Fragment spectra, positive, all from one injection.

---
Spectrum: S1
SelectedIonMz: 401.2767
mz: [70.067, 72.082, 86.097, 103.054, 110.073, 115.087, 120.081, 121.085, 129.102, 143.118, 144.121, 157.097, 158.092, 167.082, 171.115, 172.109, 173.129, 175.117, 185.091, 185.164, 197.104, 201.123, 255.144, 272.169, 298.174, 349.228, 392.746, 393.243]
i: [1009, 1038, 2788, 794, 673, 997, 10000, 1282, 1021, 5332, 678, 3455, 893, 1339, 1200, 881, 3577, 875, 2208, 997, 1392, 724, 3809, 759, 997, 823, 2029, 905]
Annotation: Likely formula C19H36N4O5 ([M+H]+, ion C19H37N4O5+). A better scan would help confirm this. Confidence 0.88. tR 229 s.
Fragment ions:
- 72.082: C4H10N+
- 86.097: C5H12N+
- 103.054: C8H7+
- 115.087: C5H11N2O+
- 120.081: C8H10N+
- 129.102: C6H13N2O+
- 143.118: C7H15N2O+
- 157.097: C7H13N2O2+
- 158.092: C6H12N3O2+
- 167.082: C8H11N2O2+
- 172.109: C7H14N3O2+
- 173.129: C8H17N2O2+
- 197.104: C8H13N4O2+
- 201.123: C9H17N2O3+

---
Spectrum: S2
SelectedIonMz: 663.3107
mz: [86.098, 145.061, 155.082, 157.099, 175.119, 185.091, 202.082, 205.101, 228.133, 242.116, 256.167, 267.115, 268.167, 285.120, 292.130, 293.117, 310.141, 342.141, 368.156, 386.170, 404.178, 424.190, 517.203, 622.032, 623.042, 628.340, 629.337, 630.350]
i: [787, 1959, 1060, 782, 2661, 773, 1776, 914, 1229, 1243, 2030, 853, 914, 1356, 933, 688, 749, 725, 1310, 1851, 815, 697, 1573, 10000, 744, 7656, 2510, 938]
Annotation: Low-mass fragments fit 155.082 C7H11N2O2+, 145.061 C5H9N2O3+. tR 210 s.

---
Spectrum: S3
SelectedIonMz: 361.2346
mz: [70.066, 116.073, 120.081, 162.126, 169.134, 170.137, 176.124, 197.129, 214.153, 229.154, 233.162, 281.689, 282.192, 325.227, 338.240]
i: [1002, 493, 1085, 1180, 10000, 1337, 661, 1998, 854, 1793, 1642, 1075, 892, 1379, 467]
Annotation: Low-mass fragments fit 169.134 C9H17N2O+, 120.081 C8H10N+. tR 176 s.

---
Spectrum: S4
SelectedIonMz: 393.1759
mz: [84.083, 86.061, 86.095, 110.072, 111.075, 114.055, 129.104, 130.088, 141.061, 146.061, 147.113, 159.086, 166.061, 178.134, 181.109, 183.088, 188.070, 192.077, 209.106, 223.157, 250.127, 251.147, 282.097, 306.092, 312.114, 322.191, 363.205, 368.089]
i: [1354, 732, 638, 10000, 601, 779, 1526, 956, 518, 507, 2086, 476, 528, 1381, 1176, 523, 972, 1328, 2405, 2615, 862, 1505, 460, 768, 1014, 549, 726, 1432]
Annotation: Low-mass fragments fit 166.061 C7H8N3O2+, 147.113 C6H15N2O2+, 114.055 C5H8NO2+, 110.072 C5H8N3+. Possible markers: 110.072 (histidine immonium). tR 163 s.

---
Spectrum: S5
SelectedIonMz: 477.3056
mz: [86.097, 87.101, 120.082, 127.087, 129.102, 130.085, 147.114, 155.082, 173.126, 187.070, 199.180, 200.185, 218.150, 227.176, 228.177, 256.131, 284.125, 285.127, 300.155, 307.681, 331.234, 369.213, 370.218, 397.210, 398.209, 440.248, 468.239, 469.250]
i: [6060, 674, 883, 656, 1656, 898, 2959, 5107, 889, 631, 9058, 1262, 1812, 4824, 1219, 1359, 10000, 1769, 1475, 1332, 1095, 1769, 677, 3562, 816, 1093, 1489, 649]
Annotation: Likely formula C23H42N4O5 ([M+Na]+, ion C23H42N4NaO5+). This ion alone may not settle the call. Confidence 0.76. tR 243 s.
Fragment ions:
- 86.097: C5H12N+
- 120.082: C8H10N+
- 127.087: C6H11N2O+
- 129.102: C6H13N2O+
- 155.082: C7H11N2O2+
- 187.070: C5H12N2NaO4+
- 199.180: C11H23N2O+
- 218.150: C9H20N3O3+
- 227.176: C12H23N2O2+
- 256.131: C11H18N3O4+
- 284.125: C12H18N3O5+
- 300.155: C11H23N3NaO5+
- 331.234: C15H31N4O4+
- 369.213: C15H30N4NaO5+

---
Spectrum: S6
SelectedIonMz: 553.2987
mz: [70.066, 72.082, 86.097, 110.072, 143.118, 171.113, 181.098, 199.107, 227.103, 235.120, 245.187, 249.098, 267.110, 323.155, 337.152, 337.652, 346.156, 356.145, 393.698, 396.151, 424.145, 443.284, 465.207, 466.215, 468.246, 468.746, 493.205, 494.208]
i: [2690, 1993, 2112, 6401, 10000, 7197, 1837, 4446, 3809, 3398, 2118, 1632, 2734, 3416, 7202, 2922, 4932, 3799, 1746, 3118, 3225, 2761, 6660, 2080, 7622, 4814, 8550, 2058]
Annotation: Low-mass fragments fit 171.113 C8H15N2O2+, 143.118 C7H15N2O+, 110.072 C5H8N3+, 86.097 C5H12N+. Possible markers: 110.072 (histidine immonium), 86.097 (leucine or isoleucine immonium). tR 227 s.

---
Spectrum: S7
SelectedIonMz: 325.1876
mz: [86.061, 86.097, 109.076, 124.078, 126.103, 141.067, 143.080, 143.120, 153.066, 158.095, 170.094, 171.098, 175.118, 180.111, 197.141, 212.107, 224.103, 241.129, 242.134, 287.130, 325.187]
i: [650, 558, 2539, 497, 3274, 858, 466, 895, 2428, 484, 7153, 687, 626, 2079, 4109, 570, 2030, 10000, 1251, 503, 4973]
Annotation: Best ion formula, uncertain: C15H25N4O4+. This ion alone may not settle the call. Confidence 0.54. tR 41 s.
Fragment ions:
- 86.061: C4H8NO+
- 86.097: C5H12N+
- 109.076: C6H9N2+
- 126.103: C6H12N3+
- 141.067: C6H9N2O2+
- 153.066: C7H9N2O2+
- 170.094: C7H12N3O2+
- 197.141: C9H17N4O+
- 224.103: C10H14N3O3+
- 325.187: C15H25N4O4+ precursor

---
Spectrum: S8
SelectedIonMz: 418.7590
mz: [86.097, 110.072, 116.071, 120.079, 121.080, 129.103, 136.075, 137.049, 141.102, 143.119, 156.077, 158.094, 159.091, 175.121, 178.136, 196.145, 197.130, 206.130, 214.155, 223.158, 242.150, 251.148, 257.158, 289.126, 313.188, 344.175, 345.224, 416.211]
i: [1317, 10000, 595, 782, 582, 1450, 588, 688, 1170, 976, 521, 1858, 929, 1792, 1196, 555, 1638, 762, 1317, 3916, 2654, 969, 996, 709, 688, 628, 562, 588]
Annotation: Low-mass fragments fit 156.077 C6H10N3O2+, 143.119 C7H15N2O+, 116.071 C5H10NO2+, 110.072 C5H8N3+, 86.097 C5H12N+. Possible markers: 110.072 (histidine immonium). tR 199 s.

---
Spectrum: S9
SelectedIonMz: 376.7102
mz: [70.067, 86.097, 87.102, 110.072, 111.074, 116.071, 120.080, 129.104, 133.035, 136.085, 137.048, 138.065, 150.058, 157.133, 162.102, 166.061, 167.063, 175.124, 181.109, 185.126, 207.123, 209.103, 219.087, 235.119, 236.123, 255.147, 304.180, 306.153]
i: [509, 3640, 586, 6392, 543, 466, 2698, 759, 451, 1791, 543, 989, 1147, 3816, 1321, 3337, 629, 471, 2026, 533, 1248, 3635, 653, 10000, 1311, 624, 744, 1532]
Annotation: Low-mass fragments fit 166.061 C7H8N3O2+, 86.097 C5H12N+. Possible markers: 86.097 (leucine or isoleucine immonium). tR 222 s.

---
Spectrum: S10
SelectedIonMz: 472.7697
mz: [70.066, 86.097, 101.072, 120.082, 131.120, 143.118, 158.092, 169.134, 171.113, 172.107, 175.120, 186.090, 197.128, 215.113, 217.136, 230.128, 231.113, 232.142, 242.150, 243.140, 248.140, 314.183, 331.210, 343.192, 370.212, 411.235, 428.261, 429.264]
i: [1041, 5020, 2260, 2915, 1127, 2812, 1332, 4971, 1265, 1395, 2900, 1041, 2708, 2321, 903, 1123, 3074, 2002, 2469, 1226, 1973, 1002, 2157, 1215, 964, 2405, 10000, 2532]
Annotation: Low-mass fragments fit 171.113 C8H15N2O2+, 169.134 C9H17N2O+, 143.118 C7H15N2O+, 120.082 C8H10N+, 101.072 C4H9N2O+. Possible markers: 120.082 (phenylalanine immonium). tR 232 s.

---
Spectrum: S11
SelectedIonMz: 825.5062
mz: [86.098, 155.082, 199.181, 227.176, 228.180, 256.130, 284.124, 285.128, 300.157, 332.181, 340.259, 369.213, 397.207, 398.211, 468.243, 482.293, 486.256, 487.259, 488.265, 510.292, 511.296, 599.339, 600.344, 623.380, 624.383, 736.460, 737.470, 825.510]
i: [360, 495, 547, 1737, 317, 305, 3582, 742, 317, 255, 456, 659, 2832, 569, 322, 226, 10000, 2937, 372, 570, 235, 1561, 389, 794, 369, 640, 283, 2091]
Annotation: Best ion formula, uncertain: C39H69N8O11+. Confidence 0.76. tR 266 s.
Fragment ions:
- 155.082: C7H11N2O2+
- 199.181: C11H23N2O+
- 227.176: C12H23N2O2+
- 284.124: C12H18N3O5+
- 369.213: C16H33O9+
- 397.207: C17H33O10+
- 510.292: C23H44NO11+
- 599.339: C22H47N8O11+
- 736.460: C36H62N7O9+
- 825.510: C39H69N8O11+ precursor

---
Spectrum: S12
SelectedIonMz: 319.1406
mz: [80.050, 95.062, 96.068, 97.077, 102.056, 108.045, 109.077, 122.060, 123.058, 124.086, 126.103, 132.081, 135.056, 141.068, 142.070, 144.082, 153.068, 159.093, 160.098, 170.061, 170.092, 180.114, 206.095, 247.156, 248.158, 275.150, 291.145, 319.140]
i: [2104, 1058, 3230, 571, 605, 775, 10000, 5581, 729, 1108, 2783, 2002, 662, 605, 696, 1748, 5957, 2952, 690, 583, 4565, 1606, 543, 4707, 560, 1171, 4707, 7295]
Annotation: Likely formula C15H18N4O4 ([M+H]+, ion C15H19N4O4+). Likely class: Carboxylic acids and derivatives. Confidence 0.90. tR 47 s.
Fragment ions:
- 80.050: C5H6N+
- 95.062: C5H7N2+
- 97.077: C5H9N2+
- 102.056: C4H8NO2+
- 108.045: C6H6NO+
- 109.077: C6H9N2+
- 122.060: C7H8NO+
- 126.103: C6H12N3+
- 132.081: C9H10N+
- 135.056: C7H7N2O+
- 144.082: C10H10N+
- 159.093: C10H11N2+
- 170.061: C11H8NO+
- 170.092: C7H12N3O2+
- 180.114: C9H14N3O+
- 247.156: C13H19N4O+
- 275.150: C14H19N4O2+
- 319.140: C15H19N4O4+ precursor
Candidates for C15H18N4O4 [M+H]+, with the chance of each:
- Cn1cncc1CC(NC(=O)CCn1cccc1C=O)C(=O)O (in silico) (0.23)
- other (0.77)

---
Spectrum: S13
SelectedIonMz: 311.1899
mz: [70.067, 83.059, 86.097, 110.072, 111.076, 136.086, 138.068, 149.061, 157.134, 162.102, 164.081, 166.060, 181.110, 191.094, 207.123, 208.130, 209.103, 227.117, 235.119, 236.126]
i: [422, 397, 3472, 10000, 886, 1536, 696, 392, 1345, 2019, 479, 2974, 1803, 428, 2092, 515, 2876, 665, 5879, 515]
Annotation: Low-mass fragments fit 157.134 C8H17N2O+, 110.072 C5H8N3+. Possible markers: 110.072 (histidine immonium). tR 206 s.

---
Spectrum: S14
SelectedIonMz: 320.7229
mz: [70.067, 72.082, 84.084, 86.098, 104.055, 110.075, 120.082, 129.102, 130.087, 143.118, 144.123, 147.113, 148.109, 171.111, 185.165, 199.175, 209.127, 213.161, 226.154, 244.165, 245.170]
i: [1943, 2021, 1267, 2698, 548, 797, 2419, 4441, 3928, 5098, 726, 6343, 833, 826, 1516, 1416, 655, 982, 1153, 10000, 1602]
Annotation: Low-mass fragments fit 120.082 C8H10N+. Possible markers: 120.082 (phenylalanine immonium). tR 205 s.

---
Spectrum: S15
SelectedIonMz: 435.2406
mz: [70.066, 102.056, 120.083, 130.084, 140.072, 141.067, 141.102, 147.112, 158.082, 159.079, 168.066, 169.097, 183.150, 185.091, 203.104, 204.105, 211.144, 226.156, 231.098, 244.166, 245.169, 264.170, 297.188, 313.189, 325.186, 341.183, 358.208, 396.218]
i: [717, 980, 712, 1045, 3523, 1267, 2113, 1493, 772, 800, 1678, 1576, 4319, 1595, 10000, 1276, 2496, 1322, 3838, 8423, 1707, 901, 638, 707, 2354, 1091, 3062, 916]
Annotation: Reads as magnesium adduct ion (MgC15H38N3O8Na+). Confidence 0.59. tR 148 s.

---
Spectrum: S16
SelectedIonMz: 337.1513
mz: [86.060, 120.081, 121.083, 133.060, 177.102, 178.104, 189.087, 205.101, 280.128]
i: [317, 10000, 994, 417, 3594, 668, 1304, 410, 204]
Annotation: Tentatively NCC(=O)NC(Cc1ccccc1)C(=O)NCC(=O)NCC(=O)O or a related isomer (C15H20N4O5, [M+H]+). Likely class: Polypeptides. Confidence 0.66. tR 49 s.
Fragment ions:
- 120.081: C8H10N+
- 177.102: C10H13N2O+
Candidates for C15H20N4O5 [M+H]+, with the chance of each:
- NCC(=O)NC(Cc1ccccc1)C(=O)NCC(=O)NCC(=O)O (0.66)
- other (0.34)

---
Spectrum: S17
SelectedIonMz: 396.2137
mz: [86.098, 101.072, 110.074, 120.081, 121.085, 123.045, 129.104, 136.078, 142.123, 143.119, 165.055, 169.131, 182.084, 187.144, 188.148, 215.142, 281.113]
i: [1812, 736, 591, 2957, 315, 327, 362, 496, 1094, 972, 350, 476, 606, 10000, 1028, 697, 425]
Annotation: Likely formula C19H29N3O6 ([M+H]+, ion C19H30N3O6+). Likely class: Polypeptides. Confidence 0.99. tR 173 s.
Fragment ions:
- 101.072: C4H9N2O+
- 120.081: C8H10N+
- 142.123: C8H16NO+
- 143.119: C7H15N2O+
- 187.144: C9H19N2O2+
Candidates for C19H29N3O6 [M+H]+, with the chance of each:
- Thr-Ile-Tyr, CCC(C)C(NC(=O)C(N)C(C)O)C(=O)NC(Cc1ccc(O)cc1)C(=O)O (0.08)
- Thr-Leu-Tyr, CC(C)CC(NC(=O)C(N)C(C)O)C(=O)NC(Cc1ccc(O)cc1)C(=O)O (0.07)
- other (0.85)

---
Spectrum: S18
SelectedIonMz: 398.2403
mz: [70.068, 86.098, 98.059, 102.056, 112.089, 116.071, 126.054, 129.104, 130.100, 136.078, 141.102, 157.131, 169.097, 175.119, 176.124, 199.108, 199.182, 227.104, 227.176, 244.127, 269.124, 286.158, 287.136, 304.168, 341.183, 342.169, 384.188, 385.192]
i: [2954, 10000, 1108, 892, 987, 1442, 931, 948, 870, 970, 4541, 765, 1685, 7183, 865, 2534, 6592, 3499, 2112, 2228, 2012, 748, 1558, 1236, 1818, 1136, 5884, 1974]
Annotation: Low-mass fragments fit 169.097 C8H13N2O2+, 116.071 C5H10NO2+, 102.056 C4H8NO2+. tR 189 s.

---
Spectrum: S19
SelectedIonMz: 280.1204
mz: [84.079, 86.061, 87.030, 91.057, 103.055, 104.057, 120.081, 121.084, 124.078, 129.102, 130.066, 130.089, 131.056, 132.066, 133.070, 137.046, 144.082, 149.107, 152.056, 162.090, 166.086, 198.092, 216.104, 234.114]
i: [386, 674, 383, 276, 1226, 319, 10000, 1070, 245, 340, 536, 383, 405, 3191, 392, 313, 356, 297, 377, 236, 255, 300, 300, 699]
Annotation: Best ion formula, uncertain: C14H18NO5+. Confidence 0.69. tR 34 s.
Fragment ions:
- 86.061: C4H8NO+
- 103.055: C8H7+
- 120.081: C8H10N+
- 130.066: C9H8N+
- 132.066: C5H10NO3+
- 234.114: C13H16NO3+

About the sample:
Source given for the study: food metagenome
Acquired on: maXis
Method: C18 RP-UHPLC, Bruker maXis Impact Q-TOF, positive mode LC-MS/MS
Material: food and beverage
Extract: ethanol
Dataset: Global Foodomics dataset 3500
